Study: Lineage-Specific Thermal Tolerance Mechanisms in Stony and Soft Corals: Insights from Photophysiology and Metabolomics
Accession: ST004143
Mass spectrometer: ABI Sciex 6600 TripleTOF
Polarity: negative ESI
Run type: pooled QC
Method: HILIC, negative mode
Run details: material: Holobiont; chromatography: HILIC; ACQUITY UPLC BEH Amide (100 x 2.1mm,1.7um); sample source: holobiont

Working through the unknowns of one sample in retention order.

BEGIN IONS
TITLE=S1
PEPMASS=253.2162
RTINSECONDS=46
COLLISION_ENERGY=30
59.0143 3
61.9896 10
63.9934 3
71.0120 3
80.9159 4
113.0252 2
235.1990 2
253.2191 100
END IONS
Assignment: Best ion formula, uncertain: C16H29O2-. This scan alone may not settle the call.

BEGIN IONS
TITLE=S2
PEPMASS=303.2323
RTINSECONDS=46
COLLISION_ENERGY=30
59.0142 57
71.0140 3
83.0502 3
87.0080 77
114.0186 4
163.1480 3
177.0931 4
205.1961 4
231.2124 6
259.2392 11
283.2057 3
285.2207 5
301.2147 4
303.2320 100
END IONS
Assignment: Ion formula C20H31O2-; adduct and structure open.

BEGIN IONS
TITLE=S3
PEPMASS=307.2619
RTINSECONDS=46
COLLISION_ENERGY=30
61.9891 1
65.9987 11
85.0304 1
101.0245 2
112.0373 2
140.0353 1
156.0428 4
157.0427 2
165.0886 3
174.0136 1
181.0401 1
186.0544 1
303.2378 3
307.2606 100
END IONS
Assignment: Small ions: 101.0245 C4H5O3-, 85.0304 C4H5O2-.

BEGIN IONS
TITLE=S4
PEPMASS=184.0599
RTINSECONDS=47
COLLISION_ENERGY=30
41.9986 100 CNO-
65.9986 12 C3NO-
67.0207 2
110.0259 5 C5H4NO2- loss of C3H6O2
124.0417 1
END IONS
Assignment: Best ion formula, uncertain: C8H10NO4-. Another ion of the same compound would help confirm this.

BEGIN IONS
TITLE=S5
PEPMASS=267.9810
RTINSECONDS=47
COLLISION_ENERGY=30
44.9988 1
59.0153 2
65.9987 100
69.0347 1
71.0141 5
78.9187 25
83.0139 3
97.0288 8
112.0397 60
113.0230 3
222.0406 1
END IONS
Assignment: Likely inorganic or metal-containing ion. This scan alone may not settle the call. The spectrum may be mixed.

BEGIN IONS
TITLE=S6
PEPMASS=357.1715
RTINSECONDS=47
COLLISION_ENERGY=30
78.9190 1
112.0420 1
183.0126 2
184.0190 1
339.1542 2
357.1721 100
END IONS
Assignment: Best ion formula, uncertain: C21H25O5-. This scan alone may not settle the call.

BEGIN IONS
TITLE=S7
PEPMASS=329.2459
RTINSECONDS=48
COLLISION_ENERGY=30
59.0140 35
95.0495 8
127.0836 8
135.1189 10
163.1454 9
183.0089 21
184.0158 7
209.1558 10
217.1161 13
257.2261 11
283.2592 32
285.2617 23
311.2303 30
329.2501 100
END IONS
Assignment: Best ion formula, uncertain: C22H33O2-.

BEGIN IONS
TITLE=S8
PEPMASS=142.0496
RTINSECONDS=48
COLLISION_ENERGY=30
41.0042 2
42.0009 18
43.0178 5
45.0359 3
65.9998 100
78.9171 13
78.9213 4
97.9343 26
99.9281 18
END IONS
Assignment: Formula candidates: C6H8NO3- (score 0.49, explains 44%).

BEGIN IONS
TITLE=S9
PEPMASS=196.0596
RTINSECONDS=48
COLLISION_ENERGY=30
41.0044 18 C2HO-
43.0192 26 C2H3O-
59.0142 20 C2H3O2-
65.9986 79 C3NO-
69.0345 74 C4H5O-
71.0140 64 C3H3O2-
78.9186 32
79.0174 14
83.0124 12
87.0070 12
93.0347 10 C6H5O-
97.0280 100 C5H5O2- loss of C4H5NO2
114.9364 17
116.9247 14
END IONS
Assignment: Best ion formula, uncertain: C9H10NO4-. Another ion of the same compound would help confirm this.

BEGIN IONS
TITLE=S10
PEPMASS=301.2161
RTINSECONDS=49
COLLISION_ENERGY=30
44.9985 3
59.0136 100 C2H3O2-
68.0143 24
78.9196 4
83.0503 5 C5H7O-
112.0039 7
121.1015 5 C9H13-
135.1165 8 C10H15-
149.1315 4
177.0901 5
203.1783 4
255.2303 24
257.2262 14 C19H29- loss of CO2
301.2140 14 precursor
END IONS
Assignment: Ion C20H29O2-, likely [M-H]- of C20H30O2; structure open. This scan alone may not settle the call.

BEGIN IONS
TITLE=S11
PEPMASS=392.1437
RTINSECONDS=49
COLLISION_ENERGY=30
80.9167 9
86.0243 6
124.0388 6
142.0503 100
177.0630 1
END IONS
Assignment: Small ions: 86.0243 C3H4NO2-. Formula candidates: C18H22N3O7- (score 0.17, explains 84%).

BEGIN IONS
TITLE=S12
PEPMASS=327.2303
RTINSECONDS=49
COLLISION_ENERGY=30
59.0139 100 C2H3O2-
78.9199 13
107.0847 9
121.1024 22 C9H13-
135.1198 15
147.1154 18
161.1353 19
163.0783 8
175.1472 20
215.1450 16 C15H19O-
229.1869 14
253.1979 17 C19H25- loss of C3H6O2
281.2476 23
283.2531 32
END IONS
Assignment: Tentatively the lipid FA 22:6 (C22H32O2, [M-H]-).

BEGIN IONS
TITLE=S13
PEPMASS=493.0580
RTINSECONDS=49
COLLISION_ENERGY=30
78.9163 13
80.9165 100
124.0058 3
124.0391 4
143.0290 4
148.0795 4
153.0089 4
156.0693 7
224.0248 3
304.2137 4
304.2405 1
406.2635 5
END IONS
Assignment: Likely inorganic or metal-containing ion.

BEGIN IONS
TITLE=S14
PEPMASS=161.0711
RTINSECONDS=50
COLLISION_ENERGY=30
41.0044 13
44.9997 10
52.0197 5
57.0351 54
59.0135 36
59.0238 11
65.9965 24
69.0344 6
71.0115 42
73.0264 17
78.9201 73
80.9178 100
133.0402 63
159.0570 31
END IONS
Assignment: Mass differences fit C2H4 to 133.0402. Small ions: 57.0351 C3H5O-, 52.0197 C3H2N-, 41.0044 C2HO-. The spectrum may be mixed.

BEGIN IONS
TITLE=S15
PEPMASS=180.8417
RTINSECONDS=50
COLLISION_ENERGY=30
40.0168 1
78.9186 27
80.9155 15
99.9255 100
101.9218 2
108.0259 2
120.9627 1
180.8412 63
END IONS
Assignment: Likely inorganic or metal-containing ion.

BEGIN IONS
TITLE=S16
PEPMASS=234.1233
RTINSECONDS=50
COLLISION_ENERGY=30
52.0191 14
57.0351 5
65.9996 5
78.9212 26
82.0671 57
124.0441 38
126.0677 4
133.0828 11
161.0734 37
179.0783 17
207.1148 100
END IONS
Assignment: Small ions: 82.0671 C5H8N-, 52.0191 C3H2N-.

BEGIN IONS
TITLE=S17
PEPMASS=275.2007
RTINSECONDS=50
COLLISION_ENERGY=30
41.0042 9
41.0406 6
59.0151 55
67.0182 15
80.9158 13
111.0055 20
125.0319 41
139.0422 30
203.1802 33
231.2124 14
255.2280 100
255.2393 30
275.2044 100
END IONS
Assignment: Best ion formula, uncertain: C18H27O2-. Some main peaks are unassigned, so the spectrum may be mixed.

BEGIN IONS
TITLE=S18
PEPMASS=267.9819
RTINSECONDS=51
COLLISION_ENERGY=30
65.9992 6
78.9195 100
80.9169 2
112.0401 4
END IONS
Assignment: Likely inorganic or metal-containing ion.

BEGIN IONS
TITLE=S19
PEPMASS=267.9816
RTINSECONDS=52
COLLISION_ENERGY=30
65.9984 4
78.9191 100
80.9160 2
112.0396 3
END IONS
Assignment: Likely inorganic or metal-containing ion.

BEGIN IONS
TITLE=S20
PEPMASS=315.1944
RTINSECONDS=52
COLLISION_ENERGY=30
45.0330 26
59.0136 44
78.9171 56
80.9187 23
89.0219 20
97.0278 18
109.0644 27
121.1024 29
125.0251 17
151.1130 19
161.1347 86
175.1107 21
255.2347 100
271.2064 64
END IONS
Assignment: Best ion formula, uncertain: C20H27O3-. Some main peaks are unassigned, so the spectrum may be mixed.

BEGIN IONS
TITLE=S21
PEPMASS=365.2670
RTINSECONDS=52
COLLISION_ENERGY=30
80.9173 5
249.0786 1
303.2644 2
347.2587 100 C22H35O3- loss of H2O
365.2658 13 precursor
END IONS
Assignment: Ion C22H37O4-, likely [M-H]- of C22H38O4; structure open.
Chance of each structure for C22H38O4 [M-H]-: CCCCC(C)(C)C=CCC1C(O)CC(=O)C1CCCCCCC(=O)O: 12% | 8,13-dimethylicosa-8,12-dienedioic acid, CC(=CCCC=C(C)CCCCCCC(=O)O)CCCCCCC(=O)O: 5% | something else: 83%

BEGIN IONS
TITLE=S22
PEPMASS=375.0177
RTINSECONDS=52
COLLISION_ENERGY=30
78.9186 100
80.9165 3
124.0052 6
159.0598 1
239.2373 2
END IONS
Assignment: Formula candidates: C13H16BrN2O6- (score 0.29, explains 75%).

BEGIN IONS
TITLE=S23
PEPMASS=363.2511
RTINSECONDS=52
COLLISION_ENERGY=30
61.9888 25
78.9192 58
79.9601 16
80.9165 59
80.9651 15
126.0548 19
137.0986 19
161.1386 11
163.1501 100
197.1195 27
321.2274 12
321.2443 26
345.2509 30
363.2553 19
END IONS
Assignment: Ion formula C22H35O4-; adduct and structure open. This scan alone may not settle the call. Some main peaks are unassigned, so the spectrum may be mixed.

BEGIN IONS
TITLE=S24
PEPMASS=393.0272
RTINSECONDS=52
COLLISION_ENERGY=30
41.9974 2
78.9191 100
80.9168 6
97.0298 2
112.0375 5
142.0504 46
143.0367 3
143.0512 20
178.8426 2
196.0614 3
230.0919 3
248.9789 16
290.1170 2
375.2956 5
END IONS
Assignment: Likely magnesium adduct ion: MgC13H14O11Na-. The spectrum may be mixed.

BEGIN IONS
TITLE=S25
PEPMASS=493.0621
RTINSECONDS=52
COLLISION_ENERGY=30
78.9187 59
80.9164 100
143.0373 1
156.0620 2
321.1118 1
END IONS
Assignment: Likely inorganic or metal-containing ion.

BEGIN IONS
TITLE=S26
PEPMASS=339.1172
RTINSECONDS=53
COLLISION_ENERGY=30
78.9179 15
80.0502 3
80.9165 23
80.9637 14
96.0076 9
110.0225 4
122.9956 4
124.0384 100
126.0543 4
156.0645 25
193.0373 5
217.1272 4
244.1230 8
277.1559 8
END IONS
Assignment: Best ion formula, uncertain: C15H19N2O7-.

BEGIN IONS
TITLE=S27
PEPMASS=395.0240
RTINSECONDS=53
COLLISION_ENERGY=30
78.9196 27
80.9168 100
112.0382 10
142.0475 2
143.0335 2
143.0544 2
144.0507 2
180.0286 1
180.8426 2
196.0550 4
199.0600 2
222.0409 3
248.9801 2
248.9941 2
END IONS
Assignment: Likely inorganic or metal-containing ion.

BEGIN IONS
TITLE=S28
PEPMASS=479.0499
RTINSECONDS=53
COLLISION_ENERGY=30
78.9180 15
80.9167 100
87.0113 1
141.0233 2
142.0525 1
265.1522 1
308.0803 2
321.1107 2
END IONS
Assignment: Likely inorganic or metal-containing ion. This scan alone may not settle the call.

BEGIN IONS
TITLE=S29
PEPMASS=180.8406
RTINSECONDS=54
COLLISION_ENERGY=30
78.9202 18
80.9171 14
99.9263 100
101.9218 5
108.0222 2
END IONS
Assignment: Likely inorganic or metal-containing ion.
